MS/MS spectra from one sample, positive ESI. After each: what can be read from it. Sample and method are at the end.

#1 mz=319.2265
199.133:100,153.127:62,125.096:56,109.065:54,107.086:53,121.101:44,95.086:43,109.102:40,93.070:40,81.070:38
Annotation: C20H31O3+; most likely C20H30O3 as [M+H]+. No structure assigned. Retention time: 700 s.
Peak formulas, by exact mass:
- 81.070: C6H9+
- 93.070: C7H9+
- 95.086: C7H11+
- 107.086: C8H11+
- 109.065: C7H9O+
- 109.102: C8H13+
- 121.101: C9H13+
- 125.096: C8H13O+
- 153.127: C10H17O+
- 199.133: C11H19O3+

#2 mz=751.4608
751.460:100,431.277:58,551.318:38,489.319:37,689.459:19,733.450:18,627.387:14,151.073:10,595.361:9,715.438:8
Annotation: Tentative composition C39H68NaO12+. Retention time: 702 s.
Possible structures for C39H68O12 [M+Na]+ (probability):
- CCC1(C2OC(C3OC(CO)(OCCOC)C(C)CC3C)CC2C)CCC(C2(C)CCC3(CC(O)C(C)C(C(C)C(OC)C(C)C(=O)O)O3)O2)O1 (10%)
- other (90%)
Peak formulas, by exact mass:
- 151.073: C7H12NaO2+
- 431.277: C24H40NaO5+
- 489.319: C27H46NaO6+
- 689.459: C38H66NaO9+ loss of CH2O3
- 733.450: C39H66NaO11+ loss of H2O
- 751.460: C39H68NaO12+ precursor

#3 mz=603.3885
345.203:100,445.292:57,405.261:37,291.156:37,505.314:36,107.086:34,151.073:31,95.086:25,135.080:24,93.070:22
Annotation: Tentative composition C35H55O8+. This ion alone may not settle the call. Retention time: 709 s.

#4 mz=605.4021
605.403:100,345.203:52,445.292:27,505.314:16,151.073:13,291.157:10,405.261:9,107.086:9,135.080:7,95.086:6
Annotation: C33H58NaO8+; most likely C33H58O8 as [M+Na]+. No structure assigned. Retention time: 710 s.
Peak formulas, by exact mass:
- 95.086: C7H11+
- 107.086: C8H11+
- 135.080: C9H11O+
- 151.073: C7H12NaO2+
- 291.157: C15H24NaO4+
- 345.203: C19H30NaO4+
- 405.261: C22H38NaO5+
- 445.292: C25H42NaO5+
- 505.314: C27H46NaO7+
- 605.403: C33H58NaO8+ precursor

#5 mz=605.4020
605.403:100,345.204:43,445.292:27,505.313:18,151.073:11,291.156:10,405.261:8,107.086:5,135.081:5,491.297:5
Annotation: C33H58NaO8+; most likely C33H58O8 as [M+Na]+. No structure assigned. Retention time: 712 s.
Peak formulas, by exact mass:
- 107.086: C8H11+
- 135.081: C9H11O+
- 151.073: C7H12NaO2+
- 291.156: C15H24NaO4+
- 345.204: C19H30NaO4+
- 405.261: C22H38NaO5+
- 445.292: C25H42NaO5+
- 505.313: C27H46NaO7+
- 605.403: C33H58NaO8+ precursor

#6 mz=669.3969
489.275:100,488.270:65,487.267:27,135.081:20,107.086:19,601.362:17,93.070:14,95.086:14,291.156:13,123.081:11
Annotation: By mass alone: 135.081 C9H11O+, 123.081 C8H11O+, 107.086 C8H11+, 95.086 C7H11+, 93.070 C7H9+. Retention time: 716 s.

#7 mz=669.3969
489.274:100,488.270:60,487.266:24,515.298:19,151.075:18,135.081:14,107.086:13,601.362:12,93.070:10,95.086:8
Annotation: By mass alone: 135.081 C9H11O+, 107.086 C8H11+, 95.086 C7H11+, 93.070 C7H9+. Retention time: 720 s.

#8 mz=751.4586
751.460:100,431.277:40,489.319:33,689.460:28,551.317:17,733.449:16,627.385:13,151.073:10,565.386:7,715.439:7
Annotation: Tentative composition C39H68NaO12+. Retention time: 721 s.
Possible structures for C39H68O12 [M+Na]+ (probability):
- CCC1(C2OC(C3OC(CO)(OCCOC)C(C)CC3C)CC2C)CCC(C2(C)CCC3(CC(O)C(C)C(C(C)C(OC)C(C)C(=O)O)O3)O2)O1 (10%)
- other (90%)
Peak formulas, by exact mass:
- 151.073: C7H12NaO2+
- 431.277: C24H40NaO5+
- 489.319: C27H46NaO6+
- 689.460: C38H66NaO9+ loss of CH2O3
- 733.449: C39H66NaO11+ loss of H2O
- 751.460: C39H68NaO12+ precursor

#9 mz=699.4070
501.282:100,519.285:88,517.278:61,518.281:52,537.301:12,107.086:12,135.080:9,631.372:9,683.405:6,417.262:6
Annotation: C38H60NaO10+; most likely C38H60O10 as [M+Na]+. No structure assigned. Retention time: 723 s.
Peak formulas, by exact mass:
- 107.086: C8H11+
- 135.080: C9H11O+
- 417.262: C23H38NaO5+
- 501.282: C27H42NaO7+
- 517.278: C27H42NaO8+

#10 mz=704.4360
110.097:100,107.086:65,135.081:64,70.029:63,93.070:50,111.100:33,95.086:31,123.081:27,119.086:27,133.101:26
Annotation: Tentative composition C39H62NO10+. Retention time: 724 s.
Peak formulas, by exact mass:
- 70.029: C3H4NO+
- 93.070: C7H9+
- 95.086: C7H11+
- 107.086: C8H11+
- 110.097: C7H12N+
- 119.086: C9H11+
- 123.081: C8H11O+
- 133.101: C10H13+
- 135.081: C9H11O+

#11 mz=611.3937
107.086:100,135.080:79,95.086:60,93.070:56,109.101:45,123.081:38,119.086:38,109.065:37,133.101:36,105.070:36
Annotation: Candidate ion formulas, none certain: C37H55O7+ (91% of fragment height). The first would be C37H54O7 as [M+H]+. Under C37H55O7+: assigned ions: 135.080 C9H11O+, 133.101 C10H13+, 123.081 C8H11O+, 119.086 C9H11+, 109.101 C8H13+, 109.065 C7H9O+, 107.086 C8H11+, 105.070 C8H9+, 95.086 C7H11+, 93.070 C7H9+. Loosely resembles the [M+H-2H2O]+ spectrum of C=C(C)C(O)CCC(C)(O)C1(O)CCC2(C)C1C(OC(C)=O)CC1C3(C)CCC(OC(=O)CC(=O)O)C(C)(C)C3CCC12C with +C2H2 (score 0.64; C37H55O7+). Retention time: 726 s.

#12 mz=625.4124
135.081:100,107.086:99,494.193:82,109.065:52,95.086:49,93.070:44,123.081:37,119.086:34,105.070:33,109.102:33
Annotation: By mass alone: 135.081 C9H11O+, 123.081 C8H11O+, 119.086 C9H11+, 109.102 C8H13+, 109.065 C7H9O+, 107.086 C8H11+, 105.070 C8H9+, 95.086 C7H11+, 93.070 C7H9+. Retention time: 727 s.

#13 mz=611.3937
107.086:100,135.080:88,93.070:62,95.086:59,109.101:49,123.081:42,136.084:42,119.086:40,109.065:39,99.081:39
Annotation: Candidate ion formulas, none certain: C37H55O7+ (90% of fragment height). The first would be C37H54O7 as [M+H]+. Under C37H55O7+: main product ions: 135.080 C9H11O+, 123.081 C8H11O+, 119.086 C9H11+, 109.101 C8H13+, 109.065 C7H9O+, 107.086 C8H11+, 99.081 C6H11O+, 95.086 C7H11+, 93.070 C7H9+. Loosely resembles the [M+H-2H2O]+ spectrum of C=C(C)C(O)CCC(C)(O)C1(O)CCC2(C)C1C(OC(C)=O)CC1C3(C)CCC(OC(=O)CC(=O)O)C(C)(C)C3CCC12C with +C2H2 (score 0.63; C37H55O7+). Retention time: 727 s.

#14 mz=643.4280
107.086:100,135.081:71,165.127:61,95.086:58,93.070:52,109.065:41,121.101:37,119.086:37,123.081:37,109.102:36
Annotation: By mass alone: 165.127 C11H17O+, 135.081 C9H11O+, 123.081 C8H11O+, 121.101 C9H13+, 119.086 C9H11+, 109.102 C8H13+, 109.065 C7H9O+, 107.086 C8H11+, 95.086 C7H11+, 93.070 C7H9+. Candidate ion formulas, none certain: C32H59N4O9+ (96% of fragment height); C31H63O13+ (91% of fragment height). Retention time: 727 s.

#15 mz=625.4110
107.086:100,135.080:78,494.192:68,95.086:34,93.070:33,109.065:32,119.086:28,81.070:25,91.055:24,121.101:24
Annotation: By mass alone: 135.080 C9H11O+, 121.101 C9H13+, 119.086 C9H11+, 109.065 C7H9O+, 107.086 C8H11+, 95.086 C7H11+, 93.070 C7H9+, 91.055 C7H7+, 81.070 C6H9+. Often a marker: 91.055 (benzyl or tropylium); isomers are possible. Retention time: 728 s.

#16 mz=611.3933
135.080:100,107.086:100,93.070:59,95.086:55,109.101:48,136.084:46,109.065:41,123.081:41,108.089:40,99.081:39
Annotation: Candidate ion formulas, none certain: C37H55O7+ (90% of fragment height). The first would be C37H54O7 as [M+H]+. Under C37H55O7+: fragments: 135.080 C9H11O+, 123.081 C8H11O+, 109.101 C8H13+, 109.065 C7H9O+, 107.086 C8H11+, 99.081 C6H11O+, 95.086 C7H11+, 93.070 C7H9+. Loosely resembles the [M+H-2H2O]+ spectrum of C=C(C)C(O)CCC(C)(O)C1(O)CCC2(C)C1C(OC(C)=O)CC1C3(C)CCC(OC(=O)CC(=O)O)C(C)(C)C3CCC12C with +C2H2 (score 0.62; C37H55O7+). Retention time: 728 s.

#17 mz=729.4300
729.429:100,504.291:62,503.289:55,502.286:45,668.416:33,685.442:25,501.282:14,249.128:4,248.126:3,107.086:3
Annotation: Tentative composition C38H62N2NaO10+. Retention time: 729 s.
Peak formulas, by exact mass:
- 107.086: C8H11+
- 248.126: C12H19NNaO3+
- 249.128: C18H17O+
- 503.289: C28H41NO7+•
- 668.416: C37H59NNaO8+ loss of CH3NO2
- 685.442: C37H62N2NaO8+ loss of CO2
- 729.429: C38H62N2NaO10+ precursor

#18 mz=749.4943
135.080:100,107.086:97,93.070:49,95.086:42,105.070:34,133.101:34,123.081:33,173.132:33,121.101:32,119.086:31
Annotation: By mass alone: 173.132 C13H17+, 135.080 C9H11O+, 133.101 C10H13+, 123.081 C8H11O+, 121.101 C9H13+, 119.086 C9H11+, 107.086 C8H11+, 105.070 C8H9+, 95.086 C7H11+, 93.070 C7H9+. Candidate ion formulas, none certain: C41H69N2O10+ (100% of fragment height). Retention time: 730 s.

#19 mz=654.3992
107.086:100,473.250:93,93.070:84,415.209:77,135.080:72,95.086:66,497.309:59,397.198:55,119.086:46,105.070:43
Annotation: Tentative composition C38H56NO8+. This ion alone may not settle the call. Retention time: 730 s.
Peak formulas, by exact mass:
- 93.070: C7H9+
- 95.086: C7H11+
- 105.070: C8H9+
- 107.086: C8H11+
- 119.086: C9H11+
- 135.080: C9H11O+

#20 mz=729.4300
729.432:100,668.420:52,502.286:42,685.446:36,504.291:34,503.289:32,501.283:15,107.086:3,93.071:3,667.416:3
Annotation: Tentative composition C38H62N2NaO10+. Retention time: 731 s.
Peak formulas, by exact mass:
- 93.071: C7H9+
- 107.086: C8H11+
- 503.289: C28H41NO7+•
- 729.432: C38H62N2NaO10+ precursor

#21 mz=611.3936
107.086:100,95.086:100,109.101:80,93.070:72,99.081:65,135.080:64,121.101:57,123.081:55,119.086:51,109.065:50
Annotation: Candidate ion formulas, none certain: C37H55O7+ (100% of fragment height). The first would be C37H54O7 as [M+H]+. Under C37H55O7+: fragments: 135.080 C9H11O+, 123.081 C8H11O+, 121.101 C9H13+, 119.086 C9H11+, 109.101 C8H13+, 109.065 C7H9O+, 107.086 C8H11+, 99.081 C6H11O+, 95.086 C7H11+, 93.070 C7H9+. Retention time: 732 s.

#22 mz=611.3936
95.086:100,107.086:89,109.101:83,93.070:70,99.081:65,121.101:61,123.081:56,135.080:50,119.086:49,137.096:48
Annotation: Candidate ion formulas, none certain: C37H55O7+ (100% of fragment height). The first would be C37H54O7 as [M+H]+. Under C37H55O7+: assigned ions: 137.096 C9H13O+, 135.080 C9H11O+, 123.081 C8H11O+, 121.101 C9H13+, 119.086 C9H11+, 109.101 C8H13+, 107.086 C8H11+, 99.081 C6H11O+, 95.086 C7H11+, 93.070 C7H9+. Retention time: 733 s.

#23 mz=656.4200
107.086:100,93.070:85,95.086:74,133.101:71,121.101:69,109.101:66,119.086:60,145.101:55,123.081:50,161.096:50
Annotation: By mass alone: 145.101 C11H13+, 133.101 C10H13+, 123.081 C8H11O+, 121.101 C9H13+, 119.086 C9H11+, 109.101 C8H13+, 107.086 C8H11+, 95.086 C7H11+, 93.070 C7H9+. Candidate ion formulas, none certain: C31H62NO13+ (100% of fragment height). Retention time: 734 s.

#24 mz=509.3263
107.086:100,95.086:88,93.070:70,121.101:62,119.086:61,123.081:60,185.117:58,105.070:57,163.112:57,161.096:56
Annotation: Tentative composition C32H45O5+. Retention time: 734 s.
Peak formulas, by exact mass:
- 93.070: C7H9+
- 95.086: C7H11+
- 105.070: C8H9+
- 107.086: C8H11+
- 119.086: C9H11+
- 121.101: C9H13+
- 123.081: C8H11O+
- 161.096: C11H13O+
- 163.112: C11H15O+
- 185.117: C10H17O3+

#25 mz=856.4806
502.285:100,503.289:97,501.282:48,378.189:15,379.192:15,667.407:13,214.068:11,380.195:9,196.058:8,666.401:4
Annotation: Tentative composition C45H71NNaO13+. Retention time: 735 s.
Possible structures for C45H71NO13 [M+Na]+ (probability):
- CC=CC1OC(O)(C(C)C(O)C(C)C2OC(=O)C(OC)=CC(C)=CC(C)C(O)C(CC)C=C(C)CC(C)=CC=CC2O)CC(OC2CC(O)C(OC(N)=O)C(C)O2)C1C (in silico) (7%)
- CC=CC1OC(O)(C(C)C(O)C(C)C2OC(=O)C(OC)=CC(C)=CC(C)C(O)C(C)C=C(C)CC(C)=CC=CC2OC)CC(OC2CC(O)C(OC(N)=O)C(C)O2)C1C (in silico) (5%)
- other (88%)
Peak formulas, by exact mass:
- 196.058: C7H11NNaO4+
- 214.068: C7H13NNaO5+
- 378.189: C18H29NNaO6+
- 501.282: C27H42NaO7+
- 502.285: C21H44NO12+
- 503.289: C28H41NO7+•
- 667.407: C36H59O11+

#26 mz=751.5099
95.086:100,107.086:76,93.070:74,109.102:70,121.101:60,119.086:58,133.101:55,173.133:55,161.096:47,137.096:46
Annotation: By mass alone: 173.133 C13H17+, 137.096 C9H13O+, 133.101 C10H13+, 121.101 C9H13+, 119.086 C9H11+, 109.102 C8H13+, 107.086 C8H11+, 95.086 C7H11+, 93.070 C7H9+. Candidate ion formulas, none certain: C41H71N2O10+ (100% of fragment height). Retention time: 736 s.

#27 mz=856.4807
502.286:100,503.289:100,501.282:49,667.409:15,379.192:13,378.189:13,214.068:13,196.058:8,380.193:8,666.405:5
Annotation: Tentative composition C45H71NNaO13+. Retention time: 736 s.
Possible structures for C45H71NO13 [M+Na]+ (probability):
- CC=CC1OC(O)(C(C)C(O)C(C)C2OC(=O)C(OC)=CC(C)=CC(C)C(O)C(CC)C=C(C)CC(C)=CC=CC2O)CC(OC2CC(O)C(OC(N)=O)C(C)O2)C1C (in silico) (7%)
- CC=CC1OC(O)(C(C)C(O)C(C)C2OC(=O)C(OC)=CC(C)=CC(C)C(O)C(C)C=C(C)CC(C)=CC=CC2OC)CC(OC2CC(O)C(OC(N)=O)C(C)O2)C1C (in silico) (5%)
- other (88%)
Peak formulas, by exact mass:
- 196.058: C7H11NNaO4+
- 214.068: C7H13NNaO5+
- 378.189: C18H29NNaO6+
- 380.193: C16H30NO9+
- 501.282: C27H42NaO7+
- 502.286: C21H44NO12+
- 503.289: C28H41NO7+•
- 667.409: C39H57NO8+•

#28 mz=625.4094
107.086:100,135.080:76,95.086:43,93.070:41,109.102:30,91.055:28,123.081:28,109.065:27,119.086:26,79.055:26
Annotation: Candidate ion formulas, none certain: C38H57O7+ (91% of fragment height). The first would be C38H56O7 as [M+H]+. Under C38H57O7+: fragments: 135.080 C9H11O+, 123.081 C8H11O+, 119.086 C9H11+, 109.102 C8H13+, 109.065 C7H9O+, 107.086 C8H11+, 95.086 C7H11+, 93.070 C7H9+, 91.055 C7H7+, 79.055 C6H7+. Retention time: 737 s.

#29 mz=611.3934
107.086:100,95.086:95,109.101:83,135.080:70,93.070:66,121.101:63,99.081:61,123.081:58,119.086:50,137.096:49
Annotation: Candidate ion formulas, none certain: C37H55O7+ (100% of fragment height). The first would be C37H54O7 as [M+H]+. Under C37H55O7+: assigned ions: 137.096 C9H13O+, 135.080 C9H11O+, 123.081 C8H11O+, 121.101 C9H13+, 119.086 C9H11+, 109.101 C8H13+, 107.086 C8H11+, 99.081 C6H11O+, 95.086 C7H11+, 93.070 C7H9+. Retention time: 740 s.

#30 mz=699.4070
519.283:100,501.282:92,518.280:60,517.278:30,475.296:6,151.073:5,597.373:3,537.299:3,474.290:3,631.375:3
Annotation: C38H60NaO10+; most likely C38H60O10 as [M+Na]+. No structure assigned. Retention time: 740 s.

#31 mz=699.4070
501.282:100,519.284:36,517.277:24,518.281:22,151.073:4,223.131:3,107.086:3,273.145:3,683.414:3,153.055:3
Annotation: C38H60NaO10+; most likely C38H60O10 as [M+Na]+. No structure assigned. Retention time: 742 s.
Peak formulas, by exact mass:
- 501.282: C27H42NaO7+
- 517.277: C27H42NaO8+

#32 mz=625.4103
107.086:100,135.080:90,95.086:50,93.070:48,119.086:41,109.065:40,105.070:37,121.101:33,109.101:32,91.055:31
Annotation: Candidate ion formulas, none certain: C38H57O7+ (96% of fragment height). The first would be C38H56O7 as [M+H]+. Under C38H57O7+: assigned ions: 135.080 C9H11O+, 121.101 C9H13+, 119.086 C9H11+, 109.101 C8H13+, 109.065 C7H9O+, 107.086 C8H11+, 105.070 C8H9+, 95.086 C7H11+, 93.070 C7H9+, 91.055 C7H7+. Retention time: 743 s.

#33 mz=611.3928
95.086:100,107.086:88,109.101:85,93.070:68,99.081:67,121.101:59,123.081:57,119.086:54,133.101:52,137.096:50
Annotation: By mass alone: 137.096 C9H13O+, 133.101 C10H13+, 123.081 C8H11O+, 121.101 C9H13+, 119.086 C9H11+, 109.101 C8H13+, 107.086 C8H11+, 99.081 C6H11O+, 95.086 C7H11+, 93.070 C7H9+. Candidate ion formulas, none certain: C37H55O7+ (100% of fragment height). Retention time: 743 s.

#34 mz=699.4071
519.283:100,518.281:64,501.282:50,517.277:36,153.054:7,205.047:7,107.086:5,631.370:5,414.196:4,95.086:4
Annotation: C38H60NaO10+; most likely C38H60O10 as [M+Na]+. No structure assigned. Retention time: 744 s.

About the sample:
Source: Streptomyces scabies
Instrument: Q Exactive
Extract: methanol
Genotype: wild type
Medium: MYM
Study: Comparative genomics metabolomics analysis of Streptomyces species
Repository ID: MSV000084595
